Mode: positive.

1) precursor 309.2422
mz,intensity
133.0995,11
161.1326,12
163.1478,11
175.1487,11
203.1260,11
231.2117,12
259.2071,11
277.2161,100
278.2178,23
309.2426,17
Tentatively the lipid FA 18:3;O methyl ester (C19H32O3, [M+H]+). Eluted at 544 s.
Peak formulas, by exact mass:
161.1326: C12H17+
163.1478: C12H19+
175.1487: C13H19+
277.2161: C18H29O2+
309.2426: C19H33O3+ precursor

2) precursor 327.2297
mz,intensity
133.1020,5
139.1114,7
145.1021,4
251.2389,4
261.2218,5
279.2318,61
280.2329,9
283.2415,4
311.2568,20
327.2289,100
Best ion formula, uncertain: C20H32NaO2+. Eluted at 562 s.
Possible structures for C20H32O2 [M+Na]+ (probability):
mestanolone, CC12CCC(=O)CC1CCC1C2CCC2(C)C1CCC2(C)O (0.38)
13-Epi-2-oxo-kolavelool, C=CC(C)(O)CCC1(C)C(C)CCC2(C)C(C)=CC(=O)CC21 (0.06)
not listed (0.56)
Peak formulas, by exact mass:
139.1114: C9H15O+
261.2218: C18H29O+
279.2318: C18H31O2+
327.2289: C20H32NaO2+ precursor

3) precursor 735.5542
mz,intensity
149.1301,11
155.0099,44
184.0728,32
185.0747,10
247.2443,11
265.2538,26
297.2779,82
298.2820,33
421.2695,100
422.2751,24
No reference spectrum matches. Formula: undetermined. Eluted at 578 s.

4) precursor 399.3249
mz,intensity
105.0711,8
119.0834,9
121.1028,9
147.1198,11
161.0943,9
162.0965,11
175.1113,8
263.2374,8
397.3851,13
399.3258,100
Best ion formula, uncertain: C27H43O2+. Eluted at 557 s.

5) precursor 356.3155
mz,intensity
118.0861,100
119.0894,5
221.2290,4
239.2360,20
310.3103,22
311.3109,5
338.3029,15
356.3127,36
[M+H]+ of C21H41NO3; probably N-Palmitoyl valine, CCCCCCCCCCCCCCCC(=O)NC(C(=O)O)C(C)C or a near isomer. Likely class: Carboxylic acids and derivatives. Eluted at 574 s.
Possible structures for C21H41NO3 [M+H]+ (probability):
N-Palmitoyl valine, CCCCCCCCCCCCCCCC(=O)NC(C(=O)O)C(C)C (0.22)
not listed (0.78)
Peak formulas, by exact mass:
118.0861: C5H12NO2+
239.2360: C16H31O+
310.3103: C20H40NO+
338.3029: C21H40NO2+
356.3127: C21H42NO3+ precursor

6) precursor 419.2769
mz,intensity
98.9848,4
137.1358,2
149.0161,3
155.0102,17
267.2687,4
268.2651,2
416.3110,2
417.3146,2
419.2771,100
Best ion formula, uncertain: C23H40NaO5+. Eluted at 581 s.
Peak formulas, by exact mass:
267.2687: C18H35O+
419.2771: C23H40NaO5+ precursor

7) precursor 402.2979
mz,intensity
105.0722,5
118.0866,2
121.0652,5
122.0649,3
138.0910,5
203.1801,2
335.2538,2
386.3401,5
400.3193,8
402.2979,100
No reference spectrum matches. Formula: undetermined. Fragments with one fitting formula: 121.0652 C8H9O+, 118.0866 C5H12NO2+. Eluted at 546 s.

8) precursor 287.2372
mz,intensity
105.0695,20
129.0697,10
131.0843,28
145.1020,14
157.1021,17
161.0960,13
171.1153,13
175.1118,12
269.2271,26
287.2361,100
Composition C20H31O+; not identified further. This scan alone may not settle the call. Eluted at 563 s.

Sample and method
Species: Homo sapiens
Instrument: maXis
Study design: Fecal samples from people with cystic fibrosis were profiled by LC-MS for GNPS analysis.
Run details: clinical group: cystic fibrosis; material: feces
Title: CF Fecal study
